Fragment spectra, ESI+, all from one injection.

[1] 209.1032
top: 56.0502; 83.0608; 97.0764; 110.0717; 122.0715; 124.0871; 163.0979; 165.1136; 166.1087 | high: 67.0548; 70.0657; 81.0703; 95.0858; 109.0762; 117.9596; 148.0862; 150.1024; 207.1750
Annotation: Best ion formula, uncertain: C9H13N4O2+. This scan alone may not settle the call. (p = 0.86). Retention 5.5 min.
Peak assignments: 56.0502 = C3H6N+; 67.0548 = C5H7+; 70.0657 = C4H8N+; 81.0703 = C6H9+; 83.0608 = C4H7N2+; 95.0858 = C7H11+; 97.0764 = C5H9N2+; 109.0762 = C6H9N2+; 110.0717 = C5H8N3+ (loss of C4H5NO2); 122.0715 = C6H8N3+ (loss of C3H5NO2); 124.0871 = C6H10N3+ (loss of C3H3NO2); 150.1024 = C8H12N3+ (loss of CHNO2); 163.0979 = C8H11N4+ (loss of CH2O2); 165.1136 = C8H13N4+ (loss of CO2)

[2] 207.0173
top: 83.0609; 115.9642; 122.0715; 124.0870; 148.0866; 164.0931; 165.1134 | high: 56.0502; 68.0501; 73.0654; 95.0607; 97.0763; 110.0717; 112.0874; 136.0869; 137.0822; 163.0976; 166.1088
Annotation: By mass alone: 95.0607 C5H7N2+, 83.0609 C4H7N2+, 68.0501 C4H6N+, 56.0502 C3H6N+. Formula: undetermined. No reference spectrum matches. Retention 5.5 min.

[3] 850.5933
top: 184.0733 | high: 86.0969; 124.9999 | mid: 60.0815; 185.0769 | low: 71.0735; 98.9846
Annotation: Tentatively the lipid PC 40:6;O (C48H84NO9P, [M+H]+). (p = 0.68). Retention 5.5 min.
Peak assignments: 60.0815 = C3H10N+; 86.0969 = C5H12N+; 124.9999 = C2H6O4P+

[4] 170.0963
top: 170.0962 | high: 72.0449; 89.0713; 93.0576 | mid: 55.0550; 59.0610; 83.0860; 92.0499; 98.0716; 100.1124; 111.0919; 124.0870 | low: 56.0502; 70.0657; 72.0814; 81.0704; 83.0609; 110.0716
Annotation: Composition C12H12N+; not identified further. Retention 5.5 min.

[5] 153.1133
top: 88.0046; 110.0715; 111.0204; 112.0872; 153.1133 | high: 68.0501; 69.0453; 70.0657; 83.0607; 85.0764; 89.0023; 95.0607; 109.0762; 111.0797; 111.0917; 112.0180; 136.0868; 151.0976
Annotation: Best ion formula, uncertain: C7H13N4+. (p = 0.83). Retention 5.5 min.
Peak assignments: 68.0501 = C4H6N+ (loss of C3H7N3); 69.0453 = C3H5N2+ (loss of C4H8N2); 70.0657 = C4H8N+ (loss of C3H5N3); 83.0607 = C4H7N2+ (loss of C3H6N2); 85.0764 = C4H9N2+ (loss of C3H4N2); 95.0607 = C5H7N2+ (loss of C2H6N2); 109.0762 = C6H9N2+ (loss of CH4N2); 110.0715 = C5H8N3+ (loss of C2H5N); 111.0917 = C6H11N2+ (loss of CH2N2); 112.0872 = C5H10N3+ (loss of C2H3N); 136.0868 = C7H10N3+ (loss of NH3); 153.1133 = C7H13N4+ (precursor)

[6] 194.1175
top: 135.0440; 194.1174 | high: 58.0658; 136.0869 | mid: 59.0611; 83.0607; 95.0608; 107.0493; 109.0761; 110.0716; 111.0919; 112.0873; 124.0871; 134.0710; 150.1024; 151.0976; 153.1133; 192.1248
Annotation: C11H16NO2+; most likely C11H15NO2 as [M+H]+. No structure assigned. Retention 5.5 min.

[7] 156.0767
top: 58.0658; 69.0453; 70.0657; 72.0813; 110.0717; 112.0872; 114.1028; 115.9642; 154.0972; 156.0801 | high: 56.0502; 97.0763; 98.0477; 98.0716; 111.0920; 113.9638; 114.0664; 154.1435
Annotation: C6H10N3O2+; most likely C6H9N3O2 as [M+H]+. No structure assigned. (p = 0.71). Retention 5.5 min.
Peak assignments: 56.0502 = C3H6N+; 58.0658 = C3H8N+ (loss of C3H2N2O2); 69.0453 = C3H5N2+ (loss of C3H5NO2); 70.0657 = C4H8N+ (loss of C2H2N2O2); 72.0813 = C4H10N+ (loss of C2N2O2); 97.0763 = C5H9N2+ (loss of CHNO2); 98.0716 = C4H8N3+ (loss of C2H2O2); 110.0717 = C5H8N3+ (loss of CH2O2); 112.0872 = C5H10N3+ (loss of CO2); 114.0664 = C4H8N3O+ (loss of C2H2O)
Structure candidates for C6H9N3O2 [M+H]+, most likely first: histidine, NC(Cc1c[nH]cn1)C(=O)O, p=0.11; something else, p=0.89

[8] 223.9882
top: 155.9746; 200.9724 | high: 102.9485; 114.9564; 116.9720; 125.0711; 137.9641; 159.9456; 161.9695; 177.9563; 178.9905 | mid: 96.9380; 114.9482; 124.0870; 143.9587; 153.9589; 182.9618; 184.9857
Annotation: Likely inorganic or metal-containing ion. (p = 0.65). Retention 5.5 min.

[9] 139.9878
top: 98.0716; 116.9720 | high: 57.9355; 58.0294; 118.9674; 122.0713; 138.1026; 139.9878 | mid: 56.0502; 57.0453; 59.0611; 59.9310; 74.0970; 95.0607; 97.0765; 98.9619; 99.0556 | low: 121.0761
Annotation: Likely inorganic or metal-containing ion. This scan alone may not settle the call. (p = 0.78). Retention 5.6 min.

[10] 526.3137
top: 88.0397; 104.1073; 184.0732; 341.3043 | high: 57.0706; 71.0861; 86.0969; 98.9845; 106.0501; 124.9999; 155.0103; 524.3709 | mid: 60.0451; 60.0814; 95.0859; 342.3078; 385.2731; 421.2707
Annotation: Tentatively the lipid LPS 18:0 (C24H48NO9P, [M+H]+). (p = 0.89). Retention 5.6 min.
Peak assignments: 57.0706 = C4H9+; 60.0451 = C2H6NO+; 60.0814 = C3H10N+; 71.0861 = C5H11+; 86.0969 = C5H12N+; 88.0397 = C3H6NO2+; 95.0859 = C7H11+; 98.9845 = H4O4P+; 104.1073 = C5H14NO+; 106.0501 = C3H8NO3+; 124.9999 = C2H6O4P+; 155.0103 = C3H8O5P+; 341.3043 = C21H41O3+; 385.2731 = C18H42O6P+; 421.2707 = C21H42O6P+

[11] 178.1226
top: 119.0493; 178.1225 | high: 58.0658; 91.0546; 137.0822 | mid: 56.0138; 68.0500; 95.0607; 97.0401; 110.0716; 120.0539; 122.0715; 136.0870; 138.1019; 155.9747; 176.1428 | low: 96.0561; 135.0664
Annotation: C11H16NO+; most likely C11H16NO as [M]+. No structure assigned. (p = 0.81). Retention 5.6 min.
Peak assignments: 56.0138 = C2H2NO+; 58.0658 = C3H8N+; 68.0500 = C4H6N+; 91.0546 = C7H7+ (loss of C4H9NO); 119.0493 = C8H7O+ (loss of C3H9N); 178.1225 = C11H16NO+ (precursor)
Structure candidates for C11H16NO [M]+, most likely first: trimethyl(phenacyl)azanium, C[N+](C)(C)CC(=O)c1ccccc1, p=0.32; (3-formylphenyl)methyl-trimethylazanium, C[N+](C)(C)Cc1cccc(C=O)c1, p=0.04; (2-formylphenyl)methyl-trimethylazanium, C[N+](C)(C)Cc1ccccc1C=O, p=0.03; something else, p=0.61

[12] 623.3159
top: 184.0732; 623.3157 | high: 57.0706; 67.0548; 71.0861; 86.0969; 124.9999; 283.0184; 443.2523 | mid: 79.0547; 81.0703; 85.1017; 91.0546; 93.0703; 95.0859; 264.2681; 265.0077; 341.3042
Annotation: By mass alone: 95.0859 C7H11+, 93.0703 C7H9+, 91.0546 C7H7+, 86.0969 C5H12N+, 85.1017 C6H13+, 81.0703 C6H9+, 79.0547 C6H7+, 71.0861 C5H11+, 67.0548 C5H7+, 57.0706 C4H9+. Commonly read as 91.0546 (benzyl or tropylium), though other structures fit. Formula: undetermined. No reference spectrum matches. Retention 5.6 min.

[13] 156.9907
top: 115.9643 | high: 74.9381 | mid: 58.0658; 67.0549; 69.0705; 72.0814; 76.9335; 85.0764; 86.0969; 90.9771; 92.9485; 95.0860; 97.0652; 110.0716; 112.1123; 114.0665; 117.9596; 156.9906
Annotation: Likely inorganic or metal-containing ion. This scan alone may not settle the call. (p = 0.78). Retention 5.6 min.

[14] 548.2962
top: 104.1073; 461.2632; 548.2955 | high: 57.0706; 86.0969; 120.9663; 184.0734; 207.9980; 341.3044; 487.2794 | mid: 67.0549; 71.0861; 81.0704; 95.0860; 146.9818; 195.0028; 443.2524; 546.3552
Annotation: Tentatively the lipid LPS 18:0 (C24H48NO9P, [M+Na]+). (p = 0.65). Retention 5.6 min.
Peak assignments: 57.0706 = C4H9+; 67.0549 = C5H7+; 71.0861 = C5H11+; 81.0704 = C6H9+; 86.0969 = C5H12N+; 95.0860 = C7H11+; 104.1073 = C5H14NO+; 146.9818 = C2H5NaO4P+; 195.0028 = C3H9NaO6P+; 207.9980 = C3H8NNaO6P+; 341.3044 = C21H41O3+; 487.2794 = C23H45NaO7P+ (loss of CH3NO2); 548.2955 = C24H48NNaO9P+ (precursor)

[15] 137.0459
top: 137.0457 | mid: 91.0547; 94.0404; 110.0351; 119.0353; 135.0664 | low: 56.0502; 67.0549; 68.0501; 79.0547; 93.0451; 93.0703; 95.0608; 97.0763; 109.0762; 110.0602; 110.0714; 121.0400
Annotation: C5H5N4O+; most likely C5H4N4O as [M+H]+. No structure assigned. Retention 5.6 min.

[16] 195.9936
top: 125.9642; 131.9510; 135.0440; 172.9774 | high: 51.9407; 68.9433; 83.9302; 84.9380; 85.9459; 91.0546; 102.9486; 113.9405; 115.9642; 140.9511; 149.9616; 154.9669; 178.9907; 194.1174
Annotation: Likely inorganic or metal-containing ion. (p = 0.80). Retention 5.6 min.

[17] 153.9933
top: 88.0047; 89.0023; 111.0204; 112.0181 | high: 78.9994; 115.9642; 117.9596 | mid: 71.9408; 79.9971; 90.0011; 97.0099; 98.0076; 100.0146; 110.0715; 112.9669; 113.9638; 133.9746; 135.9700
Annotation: Formula: undetermined. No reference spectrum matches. Retention 5.7 min.

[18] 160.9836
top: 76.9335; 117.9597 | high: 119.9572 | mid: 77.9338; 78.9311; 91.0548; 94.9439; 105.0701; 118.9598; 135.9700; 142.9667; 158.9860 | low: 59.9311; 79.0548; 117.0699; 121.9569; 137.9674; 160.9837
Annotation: Likely inorganic or metal-containing ion. (p = 0.80). Retention 5.7 min.

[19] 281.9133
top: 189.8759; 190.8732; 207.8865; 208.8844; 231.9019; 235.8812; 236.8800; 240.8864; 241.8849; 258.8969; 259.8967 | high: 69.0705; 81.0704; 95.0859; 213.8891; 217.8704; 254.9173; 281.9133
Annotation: Likely inorganic or metal-containing ion. (p = 0.80). Retention 5.7 min.

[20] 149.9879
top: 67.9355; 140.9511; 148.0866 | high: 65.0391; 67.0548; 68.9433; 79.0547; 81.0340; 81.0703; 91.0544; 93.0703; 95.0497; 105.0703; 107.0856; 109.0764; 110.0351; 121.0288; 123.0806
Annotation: Formula: undetermined. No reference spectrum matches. Retention 5.7 min.

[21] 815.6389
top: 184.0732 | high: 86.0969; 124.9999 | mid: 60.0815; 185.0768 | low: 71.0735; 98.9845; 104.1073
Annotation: By mass alone: 86.0969 C5H12N+, 60.0815 C3H10N+. Formula: undetermined. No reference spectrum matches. Retention 5.7 min.

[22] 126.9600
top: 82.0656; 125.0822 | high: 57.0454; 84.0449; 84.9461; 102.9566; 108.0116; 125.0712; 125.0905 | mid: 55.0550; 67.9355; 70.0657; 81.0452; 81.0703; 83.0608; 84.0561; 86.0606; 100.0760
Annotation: Formula: undetermined. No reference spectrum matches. Retention 5.7 min.

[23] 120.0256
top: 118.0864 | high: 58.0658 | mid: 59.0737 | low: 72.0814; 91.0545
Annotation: Formula: undetermined. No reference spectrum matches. Retention 5.7 min.

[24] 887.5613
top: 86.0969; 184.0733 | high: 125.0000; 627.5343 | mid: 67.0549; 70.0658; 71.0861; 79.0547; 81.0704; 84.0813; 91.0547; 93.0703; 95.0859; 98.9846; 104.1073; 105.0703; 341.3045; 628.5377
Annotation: By mass alone: 105.0703 C8H9+, 104.1073 C5H14NO+, 95.0859 C7H11+, 93.0703 C7H9+, 91.0547 C7H7+, 86.0969 C5H12N+, 84.0813 C5H10N+, 81.0704 C6H9+, 79.0547 C6H7+, 71.0861 C5H11+, 70.0658 C4H8N+, 67.0549 C5H7+. Commonly read as 70.0658 (proline immonium), though other structures fit. Formula: undetermined. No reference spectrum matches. Retention 5.7 min.

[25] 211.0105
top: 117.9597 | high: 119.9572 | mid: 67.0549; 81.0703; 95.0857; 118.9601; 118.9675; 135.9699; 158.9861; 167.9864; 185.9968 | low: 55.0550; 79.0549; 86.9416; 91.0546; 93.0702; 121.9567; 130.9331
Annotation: Likely inorganic or metal-containing ion. (p = 0.80). Retention 5.7 min.

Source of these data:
Species: Mus musculus
Mass spectrometer: Q Exactive
Preparation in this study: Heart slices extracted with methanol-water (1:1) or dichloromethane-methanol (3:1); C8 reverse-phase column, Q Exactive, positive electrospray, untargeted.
Sample metadata: method: C8 column, positive mode, Q Exactive; latitude and longitude as deposited: 35.19 N, 97.44 W; extract: methanol-water (1:1); material: heart slices
Dataset: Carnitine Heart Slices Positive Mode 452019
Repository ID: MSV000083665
